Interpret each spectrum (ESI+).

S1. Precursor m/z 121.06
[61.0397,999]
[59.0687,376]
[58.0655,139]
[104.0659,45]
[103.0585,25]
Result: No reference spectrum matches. No confident formula. Low-mass fragments fit 58.0655 C3H8N+. Observed at 9.9 min.

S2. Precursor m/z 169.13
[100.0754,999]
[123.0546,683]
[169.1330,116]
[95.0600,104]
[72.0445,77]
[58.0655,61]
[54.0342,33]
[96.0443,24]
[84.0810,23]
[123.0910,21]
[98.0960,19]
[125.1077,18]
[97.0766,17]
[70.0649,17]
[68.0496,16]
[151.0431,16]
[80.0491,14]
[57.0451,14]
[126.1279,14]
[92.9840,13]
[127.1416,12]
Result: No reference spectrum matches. No confident formula. Low-mass fragments fit 95.0600 C5H7N2+, 58.0655 C3H8N+. Observed at 9.9 min.

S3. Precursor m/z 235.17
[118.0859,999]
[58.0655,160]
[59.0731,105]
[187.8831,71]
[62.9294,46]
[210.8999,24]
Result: The ion at 118.0859 would be the monomer if this is a proton-bound dimer. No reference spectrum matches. No confident formula. Low-mass fragments fit 58.0655 C3H8N+. Observed at 9.9 min.

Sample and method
Sample origin: Homo sapiens
Acquired on: Q Exactive
Study design: Spot urine samples from patients in a resistant hypertension study were profiled by LC-MS/MS to validate screening for antihypertensive drugs and to annotate endogenous molecular families. The samples are observational with no intervention group; a pooled sample is also included.
Clinical group: resistant hypertension patients
Smoking: ExSmoker
Method: pHILIC, Q Exactive, positive mode MS/MS
Material: urine
Extract: chloroform/methanol/water (1:3:1)
Data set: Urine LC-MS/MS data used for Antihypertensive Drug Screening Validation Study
